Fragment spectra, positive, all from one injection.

{"spectrum": 1, "precursor_charge": "1+", "precursor_mz": 288.1203, "peak_list": {"81.070": [84, "C6H9+"],"84.081": [227, "C5H10N+"],"90.977": 356,"98.884": 49,"107.085": [67, "C8H11+"],"131.085": [57, "C10H11+"],"133.020": 50,"149.096": [54, "C10H13O+"],"189.127": [56, "C13H17O+ (loss of CH2NNaO3)"],"200.108": [60, "C13H14NO+ (loss of CH5NaO3)"],"221.785": 58,"237.908": 119,"246.113": [125, "C14H16NO3+ (loss of H3NaO)"],"288.119": [999, "C14H19NNaO4+ (precursor)"]}}
Assignment: Best ion formula, uncertain: C14H19NNaO4+. A better scan would help confirm this. Estimated probability 0.89. RT = 171 s

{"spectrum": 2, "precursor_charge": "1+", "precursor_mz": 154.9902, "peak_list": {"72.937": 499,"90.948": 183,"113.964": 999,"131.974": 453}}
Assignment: Likely inorganic or metal-containing ion. Estimated probability 0.80. RT = 168 s

{"spectrum": 3, "precursor_charge": "1+", "precursor_mz": 361.1397, "peak_list": {"70.065": [48, "C4H8N+"],"84.081": [55, "C5H10N+"],"91.054": [71, "C7H7+"],"103.054": [80, "C8H7+"],"107.049": [71, "C7H7O+"],"131.049": [149, "C9H7O+"],"160.039": [45, "C9H6NO2+"],"182.096": [74, "C13H12N+"],"184.112": [51, "C13H14N+"],"212.107": [319, "C14H14NO+"],"228.102": [59, "C14H14NO2+"],"237.102": [53, "C15H13N2O+"],"256.096": [682, "C15H14NO3+"],"257.100": 57,"258.112": [538, "C15H16NO3+"],"268.096": [55, "C16H14NO3+ (loss of C2H7NO3)"],"283.107": [320, "C16H15N2O3+ (loss of C2H6O3)"],"284.091": [999, "C16H14NO4+ (loss of C2H7NO2)"],"285.094": 88,"298.106": [233, "C17H16NO4+ (loss of CH5NO2)"],"301.117": [343, "C16H17N2O4+ (loss of C2H4O2)"],"308.091": [555, "C18H14NO4+ (loss of 2 H2O + NH3)"],"309.094": 51,"325.117": [46, "C18H17N2O4+ (loss of 2 H2O)"],"326.102": [821, "C18H16NO5+ (loss of H2O + NH3)"],"327.105": 88}}
Assignment: Best ion formula, uncertain: C18H21N2O6+. A better scan would help confirm this. Estimated probability 0.82. RT = 175 s

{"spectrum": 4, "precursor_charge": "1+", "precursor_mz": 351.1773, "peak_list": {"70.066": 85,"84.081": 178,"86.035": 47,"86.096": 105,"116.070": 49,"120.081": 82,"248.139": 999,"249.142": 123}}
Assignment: Fragments with one fitting formula: 120.081 C8H10N+, 86.096 C5H12N+, 84.081 C5H10N+, 70.066 C4H8N+. RT = 173 s

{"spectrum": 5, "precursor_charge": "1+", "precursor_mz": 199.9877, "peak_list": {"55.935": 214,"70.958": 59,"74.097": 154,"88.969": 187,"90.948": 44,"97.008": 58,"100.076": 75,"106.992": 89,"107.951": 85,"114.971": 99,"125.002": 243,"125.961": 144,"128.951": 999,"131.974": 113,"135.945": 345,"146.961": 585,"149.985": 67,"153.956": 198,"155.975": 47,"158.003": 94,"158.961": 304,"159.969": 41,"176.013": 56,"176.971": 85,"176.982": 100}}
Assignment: Likely inorganic or metal-containing ion. Estimated probability 0.80. RT = 169 s

{"spectrum": 6, "precursor_charge": "1+", "precursor_mz": 266.1380, "peak_list": {"70.065": [50, "C4H8N+"],"84.081": [168, "C5H10N+"],"86.097": [48, "C5H12N+"],"94.065": [76, "C6H8N+"],"100.076": [999, "C5H10NO+"],"107.049": [375, "C7H7O+"],"118.086": [420, "C5H12NO2+"],"121.064": [43, "C8H9O+"],"122.060": [53, "C7H8NO+"],"147.080": [44, "C10H11O+"],"178.122": [171, "C11H16NO+ (loss of C3H4O3)"],"217.096": 40,"220.906": 46,"222.113": [311, "C12H16NO3+ (loss of C2H4O)"],"224.128": [81, "C12H18NO3+ (loss of C2H2O)"],"235.108": 294,"248.138": 45,"249.125": 57,"250.107": [69, "C13H16NO4+ (loss of CH4)"],"266.140": [86, "C14H20NO4+ (precursor)"]}}
Assignment: Best ion formula, uncertain: C14H20NO4+. A better scan would help confirm this. Estimated probability 0.72. RT = 172 s

{"spectrum": 7, "precursor_charge": "1+", "precursor_mz": 327.1549, "peak_list": {"70.065": [102, "C4H8N+"],"84.081": [190, "C5H10N+"],"86.096": [44, "C5H12N+"],"116.071": [44, "C5H10NO2+"],"164.071": [167, "C9H10NO2+"],"165.074": 163,"178.123": [290, "C11H16NO+"],"182.081": [109, "C9H12NO3+"],"183.085": 133,"198.128": [52, "C14H16N+"],"222.112": [484, "C12H16NO3+"],"224.128": [383, "C12H18NO3+"],"249.123": [230, "C13H17N2O3+ (loss of C2H6O3)"],"250.107": [999, "C13H16NO4+ (loss of C2H7NO2)"],"251.110": 98,"264.123": [282, "C14H18NO4+ (loss of CH5NO2)"],"267.134": [497, "C13H19N2O4+ (loss of C2H4O2)"],"274.107": [509, "C15H16NO4+ (loss of 2 H2O + NH3)"],"291.136": 43,"292.117": [919, "C15H18NO5+ (loss of H2O + NH3)"]}}
Assignment: Best ion formula, uncertain: C15H23N2O6+. Estimated probability 0.52. RT = 170 s

{"spectrum": 8, "precursor_charge": "1+", "precursor_mz": 512.2024, "peak_list": {"70.065": [122, "C4H8N+"],"72.081": [41, "C4H10N+"],"84.081": [65, "C5H10N+"],"86.096": [65, "C5H12N+"],"130.086": [40, "C6H12NO2+"],"140.070": [397, "C7H10NO2+"],"148.076": [316, "C9H10NO+"],"152.071": [54, "C8H10NO2+"],"156.076": [41, "C6H10N3O2+"],"239.118": [129, "C15H15N2O+"],"261.123": [115, "C14H17N2O3+"],"267.113": [66, "C16H15N2O2+"],"281.128": [59, "C17H17N2O2+"],"287.138": [554, "C16H19N2O3+"],"293.092": [46, "C17H13N2O3+"],"299.138": [225, "C17H19N2O3+"],"309.123": [58, "C18H17N2O3+"],"327.133": [999, "C18H19N2O4+"],"328.137": 131,"339.099": [71, "C18H15N2O5+"],"353.114": [185, "C19H17N2O5+"],"371.123": [125, "C19H19N2O6+"],"468.212": [142, "C25H30N3O6+ (loss of CO2)"],"494.189": 57}}
Assignment: Best ion formula, uncertain: C26H30N3O8+. Estimated probability 0.75. RT = 175 s

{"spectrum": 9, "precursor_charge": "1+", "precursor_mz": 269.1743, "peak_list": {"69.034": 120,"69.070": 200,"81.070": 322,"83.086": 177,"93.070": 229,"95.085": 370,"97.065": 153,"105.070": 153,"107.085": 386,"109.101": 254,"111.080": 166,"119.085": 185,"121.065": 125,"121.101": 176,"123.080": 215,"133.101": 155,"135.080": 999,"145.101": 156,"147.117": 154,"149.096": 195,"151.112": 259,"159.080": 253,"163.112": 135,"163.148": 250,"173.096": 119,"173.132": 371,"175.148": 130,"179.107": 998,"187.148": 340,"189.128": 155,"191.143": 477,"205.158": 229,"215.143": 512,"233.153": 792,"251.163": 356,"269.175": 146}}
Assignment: Precursor loses H2O to 251.163, 2 H2O to 233.153, 3 H2O to 215.143, CH2O2 + H2O to 205.158. Fragments with one fitting formula: 163.148 C12H19+, 163.112 C11H15O+, 151.112 C10H15O+, 149.096 C10H13O+, 147.117 C11H15+, 135.080 C9H11O+, 133.101 C10H13+, 123.080 C8H11O+, 121.101 C9H13+, 121.065 C8H9O+, 119.085 C9H11+, 111.080 C7H11O+, 109.101 C8H13+, 107.085 C8H11+, 105.070 C8H9+, 97.065 C6H9O+, 95.085 C7H11+, 93.070 C7H9+, 83.086 C6H11+, 81.070 C6H9+, 69.070 C5H9+, 69.034 C4H5O+. RT = 176 s

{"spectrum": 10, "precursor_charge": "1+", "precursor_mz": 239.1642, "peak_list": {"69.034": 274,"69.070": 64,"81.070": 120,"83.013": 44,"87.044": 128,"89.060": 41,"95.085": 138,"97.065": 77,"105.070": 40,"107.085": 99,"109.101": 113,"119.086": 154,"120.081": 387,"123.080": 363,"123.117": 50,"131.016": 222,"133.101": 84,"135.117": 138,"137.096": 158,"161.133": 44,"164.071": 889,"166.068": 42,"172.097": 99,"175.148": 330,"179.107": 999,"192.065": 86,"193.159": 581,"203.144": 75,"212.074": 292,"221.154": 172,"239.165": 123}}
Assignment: Precursor loses H2O to 221.154, CH2O2 to 193.159, CH2O2 + H2O to 175.148. Fragments with one fitting formula: 137.096 C9H13O+, 135.117 C10H15+, 133.101 C10H13+, 123.080 C8H11O+, 119.086 C9H11+, 109.101 C8H13+, 107.085 C8H11+, 97.065 C6H9O+, 95.085 C7H11+, 87.044 C4H7O2+, 81.070 C6H9+, 69.070 C5H9+, 69.034 C4H5O+. RT = 177 s

{"spectrum": 11, "precursor_charge": "1+", "precursor_mz": 280.1650, "peak_list": {"72.081": [100, "C4H10N+"],"84.081": [174, "C5H10N+"],"120.081": [125, "C8H10N+"],"121.101": [54, "C9H13+"],"149.023": [54, "C8H5O3+"],"163.111": [44, "C11H15O+"],"180.102": [107, "C10H14NO2+"],"217.098": 186,"235.108": [999, "C12H15N2O3+ (loss of C2H7N)"],"236.110": 54,"245.138": 335}}
Assignment: Best ion formula, uncertain: C14H22N3O3+. Estimated probability 0.66. RT = 174 s

{"spectrum": 12, "precursor_charge": "1+", "precursor_mz": 412.2072, "peak_list": {"70.065": [76, "C4H8N+"],"84.081": [143, "C5H10N+"],"86.096": [105, "C5H12N+"],"110.071": [126, "C5H8N3+"],"114.066": [225, "C4H8N3O+"],"116.070": [87, "C5H10NO2+"],"130.086": [36, "C6H12NO2+"],"316.164": [139, "C14H24N2O6+•"],"319.165": [76, "C17H23N2O4+ (loss of C2H7NO3)"],"334.176": [154, "C17H24N3O4+ (loss of C2H6O3)"],"366.202": [773, "C18H28N3O5+ (loss of CH2O2)"],"367.207": 77,"412.207": [999, "C19H30N3O7+ (precursor)"]}}
Assignment: Best ion formula, uncertain: C19H30N3O7+. This ion alone may not settle the call. Estimated probability 0.55. RT = 173 s

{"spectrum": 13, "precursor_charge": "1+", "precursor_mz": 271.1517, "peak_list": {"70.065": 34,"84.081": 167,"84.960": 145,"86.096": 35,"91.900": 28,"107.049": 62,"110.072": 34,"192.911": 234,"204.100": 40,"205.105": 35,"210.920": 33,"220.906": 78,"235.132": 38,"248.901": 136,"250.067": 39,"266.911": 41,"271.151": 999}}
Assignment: Fragments with one fitting formula: 86.096 C5H12N+, 84.081 C5H10N+, 70.065 C4H8N+. RT = 169 s

{"spectrum": 14, "precursor_charge": "1+", "precursor_mz": 191.1066, "peak_list": {"79.054": [120, "C6H7+"],"80.945": 47,"87.044": [262, "C4H7O2+"],"93.070": [116, "C7H9+ (loss of C5H6O2)"],"105.963": 89,"107.085": [87, "C8H11+ (loss of C4H4O2)"],"116.966": 459,"119.085": [139, "C9H11+ (loss of C3H4O2)"],"128.019": 49,"131.085": [310, "C10H11+ (loss of C2H4O2)"],"133.064": [54, "C9H9O+ (loss of C3H6O)"],"135.117": [360, "C10H15+ (loss of C2O2)"],"138.110": 89,"139.982": 683,"140.030": 40,"145.101": [258, "C11H13+ (loss of CH2O2)"],"149.096": [106, "C10H13O+ (loss of C2H2O)"],"154.969": 49,"163.112": [723, "C11H15O+ (loss of CO)"],"167.977": 999,"168.024": 41,"168.978": 49,"191.106": [158, "C12H15O2+ (precursor)"]}}
Assignment: Best ion formula, uncertain: C12H15O2+. Estimated probability 0.53. RT = 169 s.
Candidates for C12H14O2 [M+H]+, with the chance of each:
- Ligustilide, CCCC=C1OC(=O)C2=C1CCC=C2 (0.18)
- other (0.82)

{"spectrum": 15, "precursor_charge": "1+", "precursor_mz": 323.1598, "peak_list": {"124.076": [207, "C7H10NO+"],"136.076": [102, "C8H10NO+"],"164.071": [999, "C9H10NO2+"],"165.074": 53,"182.081": [838, "C9H12NO3+"]}}
Assignment: Best ion formula, uncertain: C16H23N2O5+. Estimated probability 0.51. RT = 172 s

{"spectrum": 16, "precursor_charge": "1+", "precursor_mz": 425.2145, "peak_list": {"70.065": [389, "C4H8N+"],"72.081": [66, "C4H10N+"],"81.926": 56,"84.081": [243, "C5H10N+"],"86.096": [76, "C5H12N+"],"93.070": [62, "C7H9+"],"107.049": [60, "C7H7O+"],"110.071": [105, "C5H8N3+"],"126.023": 49,"140.068": 279,"263.139": [75, "C14H19N2O3+"],"273.903": 57,"295.267": 62,"371.069": 69,"425.213": [999, "C18H29N6O6+ (precursor)"]}}
Assignment: Best ion formula, uncertain: C18H29N6O6+. This spectrum alone may not be enough to confirm it. Estimated probability 0.73. RT = 175 s.
Candidates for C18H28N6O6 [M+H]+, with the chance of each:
- Ser-Arg-Tyr, NC(N)=NCCCC(NC(=O)C(N)CO)C(=O)NC(Cc1ccc(O)cc1)C(=O)O (0.22)
- other (0.78)

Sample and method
Sample origin: Mus musculus
Mass spectrometer: Q Exactive
Preparation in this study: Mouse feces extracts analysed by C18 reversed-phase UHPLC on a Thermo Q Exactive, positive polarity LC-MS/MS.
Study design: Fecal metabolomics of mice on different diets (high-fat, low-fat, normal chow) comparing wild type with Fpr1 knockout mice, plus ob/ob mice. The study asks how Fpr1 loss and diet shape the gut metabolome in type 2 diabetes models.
Run details: material: feces; medium: normal chow diet; genotype: Fpr1 knockout
Project: SEED - Fpr1
Tags: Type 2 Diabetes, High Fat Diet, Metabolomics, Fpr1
